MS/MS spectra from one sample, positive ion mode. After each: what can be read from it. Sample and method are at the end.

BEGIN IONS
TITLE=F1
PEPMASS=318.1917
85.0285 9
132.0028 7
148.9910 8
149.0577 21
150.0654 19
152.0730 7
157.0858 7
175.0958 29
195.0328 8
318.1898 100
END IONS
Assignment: Composition C15H28NO6+; not identified further. This scan alone may not settle the call. Elutes at 2.1 min.

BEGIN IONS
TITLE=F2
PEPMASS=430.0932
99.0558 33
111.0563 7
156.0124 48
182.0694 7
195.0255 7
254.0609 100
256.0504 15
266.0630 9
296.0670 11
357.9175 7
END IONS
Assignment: Tentatively Cc1cc(N(C2OC(C(=O)O)C(O)C(O)C2O)S(=O)(=O)c2ccc(N)cc2)no1 (C16H19N3O9S, [M+H]+). This scan alone may not settle the call. Estimated probability 0.62. Elutes at 2.1 min.
Candidates for C16H19N3O9S [M+H]+, with the chance of each: 0.62 Cc1cc(N(C2OC(C(=O)O)C(O)C(O)C2O)S(=O)(=O)c2ccc(N)cc2)no1; 0.03 Cc1cc(N(C(=O)C2OC(O)C(O)C(O)C2O)S(=O)(=O)c2ccc(N)cc2)no1; 0.35 none of these
Fragment ions: 296.0670 C15H10N3O4+; 266.0630 C7H12N3O8+; 256.0504 C7H14NO7S+; 156.0124 C6H6NO2S+; 111.0563 C5H7N2O+; 99.0558 C4H7N2O+

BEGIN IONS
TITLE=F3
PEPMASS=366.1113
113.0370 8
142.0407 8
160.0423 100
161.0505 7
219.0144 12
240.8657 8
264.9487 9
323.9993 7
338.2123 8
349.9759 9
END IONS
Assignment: Ion C16H20N3O5S+, likely [M+H]+ of C16H19N3O5S; structure open. This scan alone may not settle the call. Estimated probability 0.88. Elutes at 2.2 min.
Fragment ions: 160.0423 C6H10NO2S+

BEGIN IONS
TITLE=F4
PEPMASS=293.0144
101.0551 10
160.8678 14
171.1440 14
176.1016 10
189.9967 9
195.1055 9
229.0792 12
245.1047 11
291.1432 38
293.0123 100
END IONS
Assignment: Best ion formula, uncertain: C9H10N4NaO2S2+. This scan alone may not settle the call. Elutes at 2.2 min.

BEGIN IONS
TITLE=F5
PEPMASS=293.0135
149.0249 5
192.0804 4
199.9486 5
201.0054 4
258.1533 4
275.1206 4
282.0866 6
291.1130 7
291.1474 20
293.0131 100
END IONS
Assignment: Best ion formula, uncertain: C9H10N4NaO2S2+. This scan alone may not settle the call. Elutes at 2.2 min.

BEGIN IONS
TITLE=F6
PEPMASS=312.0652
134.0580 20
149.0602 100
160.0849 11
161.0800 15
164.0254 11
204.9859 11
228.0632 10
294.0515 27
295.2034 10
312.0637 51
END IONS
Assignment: Tentatively N4-acetyl-5-hydroxysulfamethoxazole*, CC(=O)Nc1ccc(S(=O)(=O)Nc2cc(CO)on2)cc1 (C12H13N3O5S, [M+H]+). This scan alone may not settle the call. Estimated probability 0.57. Elutes at 2.2 min.
Candidates for C12H13N3O5S [M+H]+, with the chance of each: 0.57 N4-acetyl-5-hydroxysulfamethoxazole*, CC(=O)Nc1ccc(S(=O)(=O)Nc2cc(CO)on2)cc1; 0.03 COc1cc(NS(=O)(=O)c2ccc(NC(C)=O)cc2)no1 (in silico); 0.40 none of these
Fragment ions: 312.0637 C12H14N3O5S+ precursor; 228.0632 C8H10N3O5+ loss of C4H4S; 149.0602 C9H9O2+

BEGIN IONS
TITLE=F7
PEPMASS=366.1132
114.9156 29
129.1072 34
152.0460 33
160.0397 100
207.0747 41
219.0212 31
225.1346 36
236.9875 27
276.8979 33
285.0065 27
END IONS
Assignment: Composition C16H20N3O5S+; not identified further. This scan alone may not settle the call. Elutes at 2.3 min.

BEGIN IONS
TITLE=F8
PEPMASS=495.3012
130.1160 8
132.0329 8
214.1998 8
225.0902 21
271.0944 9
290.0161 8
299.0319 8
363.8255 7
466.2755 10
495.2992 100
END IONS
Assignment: Best ion formula, uncertain: C28H39N4O4+. This scan alone may not settle the call. Elutes at 2.3 min.

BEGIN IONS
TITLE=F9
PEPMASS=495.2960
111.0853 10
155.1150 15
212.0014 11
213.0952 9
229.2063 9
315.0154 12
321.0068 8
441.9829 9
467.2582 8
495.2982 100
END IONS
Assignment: Best ion formula, uncertain: C28H39N4O4+. This scan alone may not settle the call. Elutes at 2.4 min.

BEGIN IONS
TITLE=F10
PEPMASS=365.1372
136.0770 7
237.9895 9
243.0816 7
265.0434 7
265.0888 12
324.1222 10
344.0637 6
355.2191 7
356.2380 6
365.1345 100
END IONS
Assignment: Best ion formula, uncertain: C20H22NaO5+. This ion alone may not settle the call. Elutes at 2.4 min.

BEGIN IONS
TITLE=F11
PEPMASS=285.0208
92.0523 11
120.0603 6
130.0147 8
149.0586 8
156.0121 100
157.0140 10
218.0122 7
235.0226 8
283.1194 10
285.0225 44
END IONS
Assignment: Tentatively Sulfaclozine, Nc1ccc(S(=O)(=O)Nc2cncc(Cl)n2)cc1 (C10H9ClN4O2S, [M+H]+). Likely class: Benzene and substituted derivatives. Estimated probability 0.58. Elutes at 2.5 min.
Candidates for C10H9ClN4O2S [M+H]+, with the chance of each: 0.58 Sulfaclozine, Nc1ccc(S(=O)(=O)Nc2cncc(Cl)n2)cc1; 0.35 Sulfachloropyridazine, Nc1ccc(S(=O)(=O)Nc2ccc(Cl)nn2)cc1; 0.07 none of these
Fragment ions: 285.0225 C10H10ClN4O2S+ precursor; 218.0122 C10H5ClN3O+ loss of H5NOS; 156.0121 C6H6NO2S+

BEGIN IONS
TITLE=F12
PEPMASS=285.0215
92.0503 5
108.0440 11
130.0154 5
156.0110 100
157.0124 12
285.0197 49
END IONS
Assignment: [M+H]+ of C10H9ClN4O2S, probably Sulfachloropyridazine, Nc1ccc(S(=O)(=O)Nc2ccc(Cl)nn2)cc1. Likely class: Benzene and substituted derivatives. Estimated probability 0.88. Elutes at 2.5 min.
Candidates for C10H9ClN4O2S [M+H]+, with the chance of each: 0.88 Sulfachloropyridazine, Nc1ccc(S(=O)(=O)Nc2ccc(Cl)nn2)cc1; 0.04 Sulfaclozine, Nc1ccc(S(=O)(=O)Nc2cncc(Cl)n2)cc1; 0.08 none of these
Fragment ions: 285.0197 C10H10ClN4O2S+ precursor; 156.0110 C6H6NO2S+; 108.0440 C6H6NO+; 92.0503 C6H6N+

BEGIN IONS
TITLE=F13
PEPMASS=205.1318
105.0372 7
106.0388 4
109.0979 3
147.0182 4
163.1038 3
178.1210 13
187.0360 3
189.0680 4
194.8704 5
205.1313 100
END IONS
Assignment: Composition C10H18N2NaO+; not identified further. This scan alone may not settle the call. Elutes at 3.0 min.

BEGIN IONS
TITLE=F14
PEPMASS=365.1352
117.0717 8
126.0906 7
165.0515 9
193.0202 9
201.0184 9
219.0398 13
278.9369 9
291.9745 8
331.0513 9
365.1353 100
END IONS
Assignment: Best ion formula, uncertain: C20H22NaO5+. This ion alone may not settle the call. Elutes at 3.1 min.

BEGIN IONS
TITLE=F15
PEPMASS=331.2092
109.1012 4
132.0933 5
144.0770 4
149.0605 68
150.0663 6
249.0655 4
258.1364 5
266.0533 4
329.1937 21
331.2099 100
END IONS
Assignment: Fragments with one fitting formula: 109.1012 C8H13+. Elutes at 3.1 min.

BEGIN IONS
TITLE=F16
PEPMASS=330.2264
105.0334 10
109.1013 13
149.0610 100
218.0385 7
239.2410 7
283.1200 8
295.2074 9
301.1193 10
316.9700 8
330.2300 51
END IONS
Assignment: Best ion formula, uncertain: C17H32NO5+. This scan alone may not settle the call. Estimated probability 0.74. Elutes at 3.3 min.
Fragment ions: 330.2300 C17H32NO5+ precursor; 149.0610 C9H9O2+; 109.1013 C8H13+; 105.0334 C7H5O+

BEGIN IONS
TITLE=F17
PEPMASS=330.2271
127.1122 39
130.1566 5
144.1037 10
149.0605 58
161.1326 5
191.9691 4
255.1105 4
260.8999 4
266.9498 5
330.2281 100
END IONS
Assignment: Best ion formula, uncertain: C17H32NO5+. Estimated probability 0.80. Elutes at 3.3 min.
Fragment ions: 330.2281 C17H32NO5+ precursor; 161.1326 C12H17+; 149.0605 C9H9O2+; 127.1122 C8H15O+

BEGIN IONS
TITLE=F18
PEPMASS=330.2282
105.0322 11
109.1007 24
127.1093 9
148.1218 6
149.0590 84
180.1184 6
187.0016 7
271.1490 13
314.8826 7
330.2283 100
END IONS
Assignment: Best ion formula, uncertain: C17H32NO5+. Estimated probability 0.76. Elutes at 3.3 min.
Fragment ions: 330.2283 C17H32NO5+ precursor; 149.0590 C9H9O2+; 109.1007 C8H13+

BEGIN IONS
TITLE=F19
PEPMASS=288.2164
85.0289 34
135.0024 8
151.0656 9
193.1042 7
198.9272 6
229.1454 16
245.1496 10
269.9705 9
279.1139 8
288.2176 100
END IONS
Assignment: Composition C15H30NO4+; not identified further. Elutes at 3.6 min.

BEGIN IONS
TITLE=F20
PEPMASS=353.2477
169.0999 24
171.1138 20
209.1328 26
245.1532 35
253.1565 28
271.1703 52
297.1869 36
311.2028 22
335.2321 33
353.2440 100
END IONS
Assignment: Mass differences fit C4H8 to 297.1869. Elutes at 4.2 min.

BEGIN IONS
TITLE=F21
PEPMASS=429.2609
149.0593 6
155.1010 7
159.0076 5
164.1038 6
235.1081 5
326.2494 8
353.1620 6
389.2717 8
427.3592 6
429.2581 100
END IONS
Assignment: Best ion formula, uncertain: C24H38NaO5+. This scan alone may not settle the call. Elutes at 4.2 min.

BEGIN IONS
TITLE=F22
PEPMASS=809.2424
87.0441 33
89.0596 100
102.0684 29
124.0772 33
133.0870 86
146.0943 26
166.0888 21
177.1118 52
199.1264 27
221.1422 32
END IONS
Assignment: Fragments with one fitting formula: 89.0596 C4H9O2+, 87.0441 C4H7O2+. Elutes at 4.3 min.

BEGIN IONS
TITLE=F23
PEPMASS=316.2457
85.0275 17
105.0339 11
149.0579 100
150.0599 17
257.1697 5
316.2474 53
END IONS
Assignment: Composition C17H34NO4+; not identified further. This scan alone may not settle the call. Much of the strong signal is not assigned to this ion. Elutes at 4.3 min.

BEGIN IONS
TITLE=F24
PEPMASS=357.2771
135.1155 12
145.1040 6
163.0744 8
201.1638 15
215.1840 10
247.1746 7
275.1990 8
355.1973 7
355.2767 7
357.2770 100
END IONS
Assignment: Best ion formula, uncertain: C24H37O2+. This scan alone may not settle the call. Elutes at 4.4 min.

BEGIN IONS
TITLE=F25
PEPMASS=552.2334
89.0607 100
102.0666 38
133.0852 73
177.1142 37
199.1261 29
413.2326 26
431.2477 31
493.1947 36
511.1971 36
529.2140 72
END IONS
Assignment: Fragments with one fitting formula: 89.0607 C4H9O2+. Elutes at 4.4 min.

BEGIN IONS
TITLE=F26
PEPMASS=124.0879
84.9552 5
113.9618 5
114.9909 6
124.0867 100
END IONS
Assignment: Best ion formula, uncertain: C6H10N3+. This scan alone may not settle the call. Elutes at 4.5 min.

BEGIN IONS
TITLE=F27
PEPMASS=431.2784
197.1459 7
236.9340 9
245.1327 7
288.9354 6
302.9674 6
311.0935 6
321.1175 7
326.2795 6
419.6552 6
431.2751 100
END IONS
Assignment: Best ion formula, uncertain: C24H40NaO5+. This scan alone may not settle the call. Elutes at 4.5 min.

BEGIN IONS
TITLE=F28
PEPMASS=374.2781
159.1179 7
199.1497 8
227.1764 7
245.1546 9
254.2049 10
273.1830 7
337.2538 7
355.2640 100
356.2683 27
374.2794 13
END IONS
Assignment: Candidate ion formulas, none certain: C22H36N3O2+ (score 0.67, explains 90%). If right, neutral C22H35N3O2, [M+H]+. If C22H36N3O2+: assigned ions: 245.1546 C16H21O2+, 227.1764 C12H23N2O2+, 199.1497 C15H19+, 159.1179 C12H15+. Elutes at 4.5 min.

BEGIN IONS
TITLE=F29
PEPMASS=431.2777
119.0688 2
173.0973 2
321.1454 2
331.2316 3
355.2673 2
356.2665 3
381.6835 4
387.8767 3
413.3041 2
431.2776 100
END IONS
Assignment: Composition C24H40NaO5+; not identified further. This scan alone may not settle the call. Elutes at 4.5 min.

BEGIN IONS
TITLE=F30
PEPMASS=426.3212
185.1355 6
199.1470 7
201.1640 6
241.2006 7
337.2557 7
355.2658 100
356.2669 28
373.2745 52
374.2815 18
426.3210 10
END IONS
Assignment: Ion C24H44NO5+, likely [M+NH4]+ of C24H40O5; structure open. Likely class: Steroids and steroid derivatives. Estimated probability 0.77. Elutes at 4.5 min.
Fragment ions: 426.3210 C24H44NO5+ precursor; 373.2745 C24H37O3+ loss of 2 H2O + NH3; 355.2658 C24H35O2+ loss of H9NO3; 201.1640 C15H21+; 199.1470 C15H19+

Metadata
Source: Homo sapiens
Acquired on: impact
Study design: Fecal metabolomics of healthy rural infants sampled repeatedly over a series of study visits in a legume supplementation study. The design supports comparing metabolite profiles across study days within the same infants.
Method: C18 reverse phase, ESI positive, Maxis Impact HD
Material: feces
Extract: ethanol-water (9:1)
Clinical group: healthy
Time: day 6
Data set: Malawi Legume Study
